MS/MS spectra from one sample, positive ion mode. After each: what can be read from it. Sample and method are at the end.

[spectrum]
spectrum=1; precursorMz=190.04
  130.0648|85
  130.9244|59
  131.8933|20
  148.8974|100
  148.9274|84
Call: Reads as inorganic or metal-containing ion. This scan alone may not settle the call. Retention 8.9 min.

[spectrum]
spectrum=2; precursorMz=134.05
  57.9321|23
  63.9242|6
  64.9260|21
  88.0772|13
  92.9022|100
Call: Reads as inorganic or metal-containing ion. This scan alone may not settle the call. Retention 8.9 min.

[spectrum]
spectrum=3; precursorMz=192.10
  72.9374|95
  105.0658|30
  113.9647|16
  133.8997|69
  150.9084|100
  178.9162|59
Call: Reads as inorganic or metal-containing ion. Retention 9.0 min.

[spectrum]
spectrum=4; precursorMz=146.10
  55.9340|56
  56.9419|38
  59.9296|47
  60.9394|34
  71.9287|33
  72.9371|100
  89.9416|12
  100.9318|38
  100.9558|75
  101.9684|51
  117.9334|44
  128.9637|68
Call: Reads as inorganic or metal-containing ion. Retention 9.0 min.

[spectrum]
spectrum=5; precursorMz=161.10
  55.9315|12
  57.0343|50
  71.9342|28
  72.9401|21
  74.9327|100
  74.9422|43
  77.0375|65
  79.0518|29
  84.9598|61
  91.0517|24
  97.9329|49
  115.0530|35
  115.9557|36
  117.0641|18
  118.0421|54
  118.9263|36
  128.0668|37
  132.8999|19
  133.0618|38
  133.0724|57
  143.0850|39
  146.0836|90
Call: Reads as inorganic or metal-containing ion. This scan alone may not settle the call. Retention 9.0 min.

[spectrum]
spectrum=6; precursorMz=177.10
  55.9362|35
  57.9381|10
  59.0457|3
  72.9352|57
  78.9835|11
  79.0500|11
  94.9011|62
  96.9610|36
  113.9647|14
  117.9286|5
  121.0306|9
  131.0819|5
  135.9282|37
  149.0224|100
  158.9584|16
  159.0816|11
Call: Reads as inorganic or metal-containing ion. This scan alone may not settle the call. Retention 9.0 min.

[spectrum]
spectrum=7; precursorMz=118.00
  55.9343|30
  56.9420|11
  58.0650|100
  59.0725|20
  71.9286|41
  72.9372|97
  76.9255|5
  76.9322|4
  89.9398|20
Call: Reads as inorganic or metal-containing ion. Retention 9.0 min.

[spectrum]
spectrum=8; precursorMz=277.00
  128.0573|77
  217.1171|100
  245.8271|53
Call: Reads as inorganic or metal-containing ion. This scan alone may not settle the call. Retention 9.0 min.

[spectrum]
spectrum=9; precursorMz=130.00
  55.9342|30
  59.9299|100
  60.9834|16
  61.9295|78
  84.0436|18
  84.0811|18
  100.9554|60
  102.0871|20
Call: Reads as inorganic or metal-containing ion. Retention 9.0 min.

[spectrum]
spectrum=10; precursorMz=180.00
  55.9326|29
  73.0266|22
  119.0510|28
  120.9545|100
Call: Reads as inorganic or metal-containing ion. This scan alone may not settle the call. Retention 9.0 min.

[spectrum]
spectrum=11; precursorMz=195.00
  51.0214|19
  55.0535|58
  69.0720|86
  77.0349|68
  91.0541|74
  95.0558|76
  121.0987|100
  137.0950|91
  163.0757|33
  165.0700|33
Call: Formula: undetermined. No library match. Retention 9.0 min.

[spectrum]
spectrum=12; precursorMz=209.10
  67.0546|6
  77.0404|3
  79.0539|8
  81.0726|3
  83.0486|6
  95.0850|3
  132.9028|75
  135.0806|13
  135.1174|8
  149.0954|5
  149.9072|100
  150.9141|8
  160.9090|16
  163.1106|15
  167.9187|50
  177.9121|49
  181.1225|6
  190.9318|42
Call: Reads as inorganic or metal-containing ion. Retention 9.0 min.

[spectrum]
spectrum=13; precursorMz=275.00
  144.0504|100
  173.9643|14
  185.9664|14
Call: Reads as inorganic or metal-containing ion. This scan alone may not settle the call. Retention 9.0 min.

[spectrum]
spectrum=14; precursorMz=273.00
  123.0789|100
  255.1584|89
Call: Reads as inorganic or metal-containing ion. This scan alone may not settle the call. Retention 9.0 min.

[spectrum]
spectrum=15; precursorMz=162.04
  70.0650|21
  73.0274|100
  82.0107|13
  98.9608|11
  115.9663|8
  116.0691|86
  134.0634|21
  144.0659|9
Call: Formula: undetermined. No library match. Retention 9.0 min.

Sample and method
Source: Mus musculus
MS platform: ABI Sciex 5600 TripleTOF
Material: serum
Treatment: none (chow diet)
Genotype: Ahr heterozygous (Ahr+/-)
Run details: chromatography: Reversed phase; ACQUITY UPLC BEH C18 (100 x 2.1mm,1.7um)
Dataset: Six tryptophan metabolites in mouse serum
